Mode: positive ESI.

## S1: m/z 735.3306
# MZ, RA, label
735.337, 8, C32H47N8O12+ precursor
531.241, 100, C21H35N6O10+
513.228, 9, 
485.236, 3, 
446.205, 7, C21H28N5O6+
432.171, 6, 
418.209, 7, 
414.162, 7, 
357.141, 65, 
311.135, 5, 
299.135, 5, 
297.155, 2, 
244.093, 3, 
242.113, 47, C10H16N3O4+
226.119, 5, C10H16N3O3+
214.119, 9, C9H16N3O3+
188.103, 12, C7H14N3O3+
183.077, 2, 
177.102, 11, C10H13N2O+
175.108, 6, C7H15N2O3+
171.076, 80, C7H11N2O3+
143.081, 27, C6H11N2O2+
129.102, 6, C6H13N2O+
129.066, 3, 
120.081, 9, C8H10N+
101.071, 2, 
91.911, 3, 
86.060, 50, C4H8NO+
Interpretation: Ion C32H47N8O12+, likely [M+H]+ of C32H46N8O12; structure open. Estimated probability 0.81. Elutes at 134 s.
Structure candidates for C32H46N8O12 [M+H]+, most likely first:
  CC(NC(=O)CNC(=O)C1CC(O)CN1C(=O)C(Cc1ccccc1)NC(=O)CN)C(=O)NC(CC(=O)O)C(=O)NCC(=O)NC(C(=O)O)C(C)C (in silico) (14%)
  not listed (86%)

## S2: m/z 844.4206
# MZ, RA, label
640.329, 23, C28H46N7O10+
528.381, 6, 
375.174, 6, 
373.171, 63, 
357.178, 74, 
268.162, 7, 
260.124, 34, C10H18N3O5+
242.112, 11, C8H14N6O3+•
203.103, 100, C8H15N2O4+
188.104, 9, C7H14N3O3+
172.107, 9, C7H14N3O2+
171.077, 37, C7H11N2O3+
155.082, 50, C7H11N2O2+
143.082, 5, C6H11N2O2+
127.087, 11, C6H11N2O+
120.081, 9, C8H10N+
91.914, 10, 
86.060, 7, C4H8NO+
Interpretation: Tentative composition C39H58N9O12+. Estimated probability 0.53. Elutes at 157 s.

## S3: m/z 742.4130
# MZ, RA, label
462.989, 4, 
398.276, 19, 
367.914, 4, 
327.203, 4, 
317.146, 100, 
313.188, 8, 
299.206, 7, 
260.124, 4, C10H18N3O5+
225.160, 6, C12H21N2O2+
211.144, 5, C11H19N2O2+
204.098, 17, C7H14N3O4+
197.165, 8, C11H21N2O+
197.130, 5, 
189.837, 4, 
171.076, 29, C7H11N2O3+
157.097, 6, C7H13N2O2+
155.081, 16, C7H11N2O2+
147.077, 25, C5H11N2O3+
143.081, 9, C6H11N2O2+
133.158, 3, 
130.049, 8, C5H8NO3+
129.102, 15, C6H13N2O+
127.087, 16, C6H11N2O+
91.914, 5, 
91.909, 5, 
86.097, 7, C5H12N+
86.060, 26, C4H8NO+
Interpretation: Tentative composition C32H56N9O11+. Estimated probability 0.78. Elutes at 129 s.

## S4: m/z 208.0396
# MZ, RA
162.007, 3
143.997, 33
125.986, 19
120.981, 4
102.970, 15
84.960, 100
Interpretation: Likely calcium adduct ion: CaC7H10N3O2+. Estimated probability 0.80. Elutes at 203 s.

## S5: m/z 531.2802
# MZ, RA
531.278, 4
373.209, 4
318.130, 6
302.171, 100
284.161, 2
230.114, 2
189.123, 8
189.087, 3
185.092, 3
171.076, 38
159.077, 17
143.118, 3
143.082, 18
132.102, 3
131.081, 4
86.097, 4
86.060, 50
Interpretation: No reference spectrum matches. Formula: undetermined. Fragments with one fitting formula: 171.076 C7H11N2O3+, 159.077 C6H11N2O3+, 143.082 C6H11N2O2+, 86.060 C4H8NO+. Elutes at 102 s.

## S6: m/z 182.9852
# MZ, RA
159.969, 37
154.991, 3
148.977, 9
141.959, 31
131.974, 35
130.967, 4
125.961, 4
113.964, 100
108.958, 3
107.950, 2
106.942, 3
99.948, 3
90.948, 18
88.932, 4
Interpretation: Likely inorganic or metal-containing ion. Estimated probability 0.80. Elutes at 222 s.

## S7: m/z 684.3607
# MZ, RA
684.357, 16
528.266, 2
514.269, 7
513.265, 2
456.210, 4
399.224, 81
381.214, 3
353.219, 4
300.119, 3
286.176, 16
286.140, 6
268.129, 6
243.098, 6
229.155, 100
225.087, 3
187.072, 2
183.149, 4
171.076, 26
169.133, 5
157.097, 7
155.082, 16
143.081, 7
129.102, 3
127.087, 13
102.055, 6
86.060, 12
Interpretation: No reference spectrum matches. Formula: undetermined. Fragments with one fitting formula: 171.076 C7H11N2O3+, 157.097 C7H13N2O2+, 155.082 C7H11N2O2+, 143.081 C6H11N2O2+, 127.087 C6H11N2O+, 102.055 C4H8NO2+, 86.060 C4H8NO+. Elutes at 122 s.

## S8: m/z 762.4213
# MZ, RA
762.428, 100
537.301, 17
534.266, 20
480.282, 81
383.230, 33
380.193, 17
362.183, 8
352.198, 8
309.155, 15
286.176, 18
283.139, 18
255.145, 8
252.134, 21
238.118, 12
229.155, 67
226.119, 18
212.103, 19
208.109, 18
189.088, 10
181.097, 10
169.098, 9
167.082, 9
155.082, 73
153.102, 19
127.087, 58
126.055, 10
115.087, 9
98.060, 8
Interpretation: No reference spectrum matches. Formula: undetermined. Fragments with one fitting formula: 169.098 C8H13N2O2+, 167.082 C8H11N2O2+, 155.082 C7H11N2O2+, 153.102 C8H13N2O+, 127.087 C6H11N2O+, 126.055 C6H8NO2+, 115.087 C5H11N2O+, 98.060 C5H8NO+. Elutes at 134 s.

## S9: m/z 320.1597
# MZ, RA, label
320.160, 13, C16H22N3O4+ precursor
245.128, 8, C14H17N2O2+ (loss of C2H5NO2)
245.092, 3, 
217.134, 12, C13H17N2O+ (loss of C3H5NO3)
173.092, 100, C7H13N2O3+ (loss of C9H9NO)
120.081, 27, C8H10N+
Interpretation: [M+H]+ of C16H21N3O4; probably Phe-Pro-Gly, NC(Cc1ccccc1)C(=O)N1CCCC1C(=O)NCC(=O)O or a near isomer. Class: Carboxylic acids and derivatives. Estimated probability 0.81. Elutes at 101 s.
Structure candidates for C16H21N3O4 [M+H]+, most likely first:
  Phe-Pro-Gly, NC(Cc1ccccc1)C(=O)N1CCCC1C(=O)NCC(=O)O (81%)
  not listed (19%)

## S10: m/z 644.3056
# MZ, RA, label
644.307, 18, C30H42N7O9+ precursor
474.219, 58, C19H32N5O9+ (loss of C11H10N2)
472.220, 44, C23H30N5O6+ (loss of C7H12N2O3)
454.266, 7, C21H36N5O6+ (loss of C9H6N2O3)
444.224, 15, 
426.274, 11, 
399.184, 14, C12H27N6O9+
361.171, 18, 
343.162, 10, C14H23N4O6+
341.184, 7, 
325.150, 8, 
304.150, 7, C12H22N3O6+
284.161, 21, 
268.129, 7, C12H18N3O4+
257.128, 4, C15H17N2O2+
256.166, 14, C12H22N3O3+
229.134, 9, C14H17N2O+
191.066, 19, C6H11N2O5+
188.102, 7, C7H14N3O3+
173.092, 21, C7H13N2O3+
171.076, 100, C7H11N2O3+
155.082, 19, C7H11N2O2+
143.118, 10, C7H15N2O+
143.082, 23, C6H11N2O2+
127.087, 42, C6H11N2O+
120.081, 9, C8H10N+
86.097, 52, C5H12N+
86.060, 30, C4H8NO+
Interpretation: Tentative composition C30H42N7O9+. This scan alone may not settle the call. Estimated probability 0.68. Elutes at 129 s.

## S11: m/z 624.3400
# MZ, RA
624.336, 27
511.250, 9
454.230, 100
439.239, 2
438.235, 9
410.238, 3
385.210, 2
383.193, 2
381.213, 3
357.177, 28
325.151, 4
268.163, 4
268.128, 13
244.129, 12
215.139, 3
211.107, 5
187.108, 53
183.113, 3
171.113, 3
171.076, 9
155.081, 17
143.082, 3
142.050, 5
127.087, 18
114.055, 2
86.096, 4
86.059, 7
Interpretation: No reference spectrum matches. Formula: undetermined. Fragments with one fitting formula: 171.076 C7H11N2O3+, 155.081 C7H11N2O2+, 142.050 C6H8NO3+, 127.087 C6H11N2O+. Elutes at 103 s.

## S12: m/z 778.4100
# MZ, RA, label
778.410, 44, C35H56N9O11+ precursor
493.242, 3, 
414.909, 2, 
399.225, 9, 
396.188, 16, 
383.229, 63, 
378.174, 3, 
368.193, 8, 
337.225, 3, 
325.150, 4, 
311.137, 3, 
299.135, 9, 
286.175, 26, C13H24N3O4+
271.140, 10, 
270.144, 3, 
268.130, 4, 
252.133, 4, 
242.114, 9, C10H16N3O4+
229.155, 100, C11H21N2O3+
214.119, 7, C9H16N3O3+
188.103, 3, 
171.077, 13, C7H11N2O3+
155.082, 48, C7H11N2O2+
153.102, 14, C8H13N2O+
127.087, 55, C6H11N2O+
91.911, 3, 
86.097, 2, 
86.060, 11, C4H8NO+
Interpretation: Tentative composition C35H56N9O11+. Class: Polypeptides. This scan alone may not settle the call. Estimated probability 0.78. Elutes at 131 s.

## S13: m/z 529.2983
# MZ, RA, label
440.250, 13, C20H34N5O6+ (loss of C3H7NO2)
412.256, 12, C19H34N5O5+ (loss of C4H7NO3)
359.193, 81, C15H27N4O6+ (loss of C8H14N2O2)
341.182, 5, C15H25N4O5+ (loss of C8H16N2O3)
327.167, 4, 
313.187, 3, 
288.155, 3, 
270.145, 47, C12H20N3O4+
246.145, 3, 
242.150, 18, C11H20N3O3+
189.123, 13, C8H17N2O3+
188.103, 10, C7H14N3O3+
171.113, 2, 
171.077, 100, C7H11N2O3+
157.097, 6, C7H13N2O2+
143.118, 10, C7H15N2O+
143.082, 23, C6H11N2O2+
129.102, 6, C6H13N2O+
86.097, 7, C5H12N+
86.060, 26, C4H8NO+
Interpretation: Ion C23H41N6O8+, likely [M+H]+ of C23H40N6O8; structure open. Class: Carboxylic acids and derivatives. Estimated probability 0.88. Elutes at 119 s.

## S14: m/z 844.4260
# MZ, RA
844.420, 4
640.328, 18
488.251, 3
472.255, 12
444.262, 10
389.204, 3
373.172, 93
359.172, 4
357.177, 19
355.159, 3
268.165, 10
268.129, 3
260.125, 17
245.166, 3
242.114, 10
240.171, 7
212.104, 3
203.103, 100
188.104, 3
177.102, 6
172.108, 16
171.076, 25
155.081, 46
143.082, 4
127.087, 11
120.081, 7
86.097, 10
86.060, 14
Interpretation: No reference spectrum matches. Formula: undetermined. Fragments with one fitting formula: 172.108 C7H14N3O2+, 171.076 C7H11N2O3+, 155.081 C7H11N2O2+, 127.087 C6H11N2O+, 120.081 C8H10N+, 86.097 C5H12N+, 86.060 C4H8NO+. Elutes at 151 s.

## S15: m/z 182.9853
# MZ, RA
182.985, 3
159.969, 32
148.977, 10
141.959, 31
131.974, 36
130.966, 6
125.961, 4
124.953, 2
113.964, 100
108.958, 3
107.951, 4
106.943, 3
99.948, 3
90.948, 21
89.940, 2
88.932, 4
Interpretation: Likely inorganic or metal-containing ion. Estimated probability 0.80. Elutes at 166 s.

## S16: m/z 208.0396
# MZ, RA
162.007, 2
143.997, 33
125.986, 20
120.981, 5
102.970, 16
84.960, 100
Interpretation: Likely calcium adduct ion: CaC7H10N3O2+. Estimated probability 0.80. Elutes at 227 s.

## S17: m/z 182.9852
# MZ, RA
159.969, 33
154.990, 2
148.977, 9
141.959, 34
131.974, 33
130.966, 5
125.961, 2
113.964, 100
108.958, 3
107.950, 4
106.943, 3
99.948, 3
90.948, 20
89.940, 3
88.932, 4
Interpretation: Likely inorganic or metal-containing ion. Estimated probability 0.80. Elutes at 152 s.

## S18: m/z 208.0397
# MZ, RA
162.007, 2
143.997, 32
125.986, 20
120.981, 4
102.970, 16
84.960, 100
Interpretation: Likely calcium adduct ion: CaC7H10N3O2+. Estimated probability 0.80. Elutes at 188 s.

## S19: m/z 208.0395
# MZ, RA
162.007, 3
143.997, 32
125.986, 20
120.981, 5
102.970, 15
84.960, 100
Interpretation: Likely calcium adduct ion: CaC7H10N3O2+. Estimated probability 0.80. Elutes at 216 s.

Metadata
Organism or sample type: Bacillus amyloliquefaciens
Acquired on: Q Exactive
This injection: medium: King's B agar; time: 48 h; strain: FZB42; treatment: monoculture
Title: PCL1606-amyloliquefaciens defin
